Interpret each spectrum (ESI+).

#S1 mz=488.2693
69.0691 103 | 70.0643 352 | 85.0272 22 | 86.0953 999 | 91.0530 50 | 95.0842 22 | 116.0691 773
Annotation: Small ions: 86.0953 C5H12N+, 70.0643 C4H8N+, 69.0691 C5H9+. Retention time: 372 s.

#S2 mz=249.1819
50.0201 34 | 55.0538 137 [C4H7+] | 57.0691 42 [C4H9+] | 67.0535 378 [C5H7+] | 69.0692 82 [C5H9+] | 74.0089 40 | 79.0531 518 [C6H7+] | 80.9135 41 | 81.0689 281 [C6H9+] | 83.0845 101 [C6H11+] | 86.0952 638 [C5H12N+] | 91.0529 282 | 93.0687 610 [C7H9+] | 95.0474 56 | 95.0842 199 | 97.0638 59 [C6H9O+] | 105.0685 79 | 107.0842 374 | 109.0634 64 | 109.0999 94 | 111.0787 56 | 119.0839 170 | 121.0996 616 | 123.0791 58 | 131.0834 96 | 133.0992 119 | 135.1150 180 | 137.0579 102 | 137.0943 113 | 145.0991 51 | 147.1151 61 | 149.0944 104 | 167.1045 55 | 213.1608 83 [C11H21N2O2+] | 231.1715 94 [C11H23N2O3+] | 249.1813 999 [precursor]
Annotation: Best ion formula, uncertain: C11H25N2O4+. The call may need more than this one scan. Confidence 0.65. Retention time: 372 s.

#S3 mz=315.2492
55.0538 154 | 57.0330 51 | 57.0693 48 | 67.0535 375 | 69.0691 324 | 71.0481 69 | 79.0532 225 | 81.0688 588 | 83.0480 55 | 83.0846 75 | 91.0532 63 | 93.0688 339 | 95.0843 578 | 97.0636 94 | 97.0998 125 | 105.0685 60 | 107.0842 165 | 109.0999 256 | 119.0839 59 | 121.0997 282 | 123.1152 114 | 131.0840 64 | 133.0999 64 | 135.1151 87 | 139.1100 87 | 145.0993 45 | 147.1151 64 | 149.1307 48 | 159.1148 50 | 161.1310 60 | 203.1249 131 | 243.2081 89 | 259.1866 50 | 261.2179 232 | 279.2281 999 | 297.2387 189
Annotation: Precursor loses H2O to 297.2387, 2 H2O to 279.2281, 3 H2O to 261.2179. Small ions: 83.0846 C6H11+, 69.0691 C5H9+, 67.0535 C5H7+, 57.0330 C3H5O+, 55.0538 C4H7+. Retention time: 374 s.

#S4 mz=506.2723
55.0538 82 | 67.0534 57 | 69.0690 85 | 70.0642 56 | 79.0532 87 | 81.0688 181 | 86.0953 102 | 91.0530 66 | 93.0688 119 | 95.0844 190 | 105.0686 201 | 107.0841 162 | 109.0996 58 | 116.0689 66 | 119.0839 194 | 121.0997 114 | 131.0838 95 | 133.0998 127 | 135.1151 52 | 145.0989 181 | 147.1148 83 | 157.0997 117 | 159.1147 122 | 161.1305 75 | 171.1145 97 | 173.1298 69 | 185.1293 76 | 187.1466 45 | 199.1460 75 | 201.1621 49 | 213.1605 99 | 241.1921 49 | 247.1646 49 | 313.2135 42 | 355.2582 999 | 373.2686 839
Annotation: Small ions: 86.0953 C5H12N+, 70.0642 C4H8N+, 69.0690 C5H9+, 55.0538 C4H7+. Tentative formulas, best first: C25H41NNaO8+ (95% of fragment height). Retention time: 373 s.

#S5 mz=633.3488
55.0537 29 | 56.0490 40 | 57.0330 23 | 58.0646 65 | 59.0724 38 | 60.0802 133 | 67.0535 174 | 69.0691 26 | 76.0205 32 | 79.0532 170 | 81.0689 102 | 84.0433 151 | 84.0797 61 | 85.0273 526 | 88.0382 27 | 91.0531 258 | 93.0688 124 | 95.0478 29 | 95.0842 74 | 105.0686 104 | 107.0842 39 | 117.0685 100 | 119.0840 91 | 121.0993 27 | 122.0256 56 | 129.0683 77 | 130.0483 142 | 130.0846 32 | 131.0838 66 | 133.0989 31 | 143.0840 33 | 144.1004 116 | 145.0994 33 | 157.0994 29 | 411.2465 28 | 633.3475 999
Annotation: Small ions: 88.0382 C3H6NO2+, 84.0797 C5H10N+, 67.0535 C5H7+, 60.0802 C3H10N+, 58.0646 C3H8N+, 56.0490 C3H6N+, 55.0537 C4H7+. Retention time: 373 s.

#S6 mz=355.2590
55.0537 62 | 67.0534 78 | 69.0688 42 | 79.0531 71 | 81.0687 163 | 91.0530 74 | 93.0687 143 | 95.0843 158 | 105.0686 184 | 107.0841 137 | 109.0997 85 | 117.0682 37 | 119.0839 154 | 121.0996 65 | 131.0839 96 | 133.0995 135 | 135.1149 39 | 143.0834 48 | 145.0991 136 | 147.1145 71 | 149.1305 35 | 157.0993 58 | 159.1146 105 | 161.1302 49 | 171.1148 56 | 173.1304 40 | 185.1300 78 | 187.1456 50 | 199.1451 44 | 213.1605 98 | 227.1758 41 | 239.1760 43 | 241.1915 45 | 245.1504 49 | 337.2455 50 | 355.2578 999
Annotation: Small ions: 69.0688 C5H9+, 55.0537 C4H7+. Retention time: 372 s.

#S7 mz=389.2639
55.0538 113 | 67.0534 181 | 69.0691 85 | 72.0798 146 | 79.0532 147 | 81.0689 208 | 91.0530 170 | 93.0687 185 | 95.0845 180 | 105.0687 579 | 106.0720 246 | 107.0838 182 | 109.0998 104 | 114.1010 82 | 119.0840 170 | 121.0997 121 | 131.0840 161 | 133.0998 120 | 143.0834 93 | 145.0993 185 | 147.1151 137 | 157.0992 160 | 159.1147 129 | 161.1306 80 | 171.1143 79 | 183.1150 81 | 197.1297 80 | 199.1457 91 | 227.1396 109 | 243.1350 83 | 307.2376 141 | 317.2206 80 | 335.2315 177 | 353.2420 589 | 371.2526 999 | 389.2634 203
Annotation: Precursor loses H2O to 371.2526, 2 H2O to 353.2420, 3 H2O to 335.2315. Small ions: 72.0798 C4H10N+, 69.0691 C5H9+, 55.0538 C4H7+. Retention time: 374 s.

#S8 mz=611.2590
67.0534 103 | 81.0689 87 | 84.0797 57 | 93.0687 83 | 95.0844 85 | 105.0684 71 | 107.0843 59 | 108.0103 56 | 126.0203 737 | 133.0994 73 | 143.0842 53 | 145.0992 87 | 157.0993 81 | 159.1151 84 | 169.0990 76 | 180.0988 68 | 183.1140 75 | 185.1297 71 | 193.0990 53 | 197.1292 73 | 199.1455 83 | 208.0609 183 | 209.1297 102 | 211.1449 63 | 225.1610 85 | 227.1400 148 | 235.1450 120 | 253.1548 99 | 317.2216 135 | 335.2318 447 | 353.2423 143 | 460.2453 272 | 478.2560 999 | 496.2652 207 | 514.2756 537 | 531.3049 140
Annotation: Precursor loses SO3 to 531.3049. Small ions: 84.0797 C5H10N+. Retention time: 372 s.

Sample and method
Source: Mus musculus
Mass spectrometer: Q Exactive
Strain: C57BL/6J
Material: feces
Method: Q Exactive
Study: Hyperglycemic Gut Antibiotic Resilience
Keywords: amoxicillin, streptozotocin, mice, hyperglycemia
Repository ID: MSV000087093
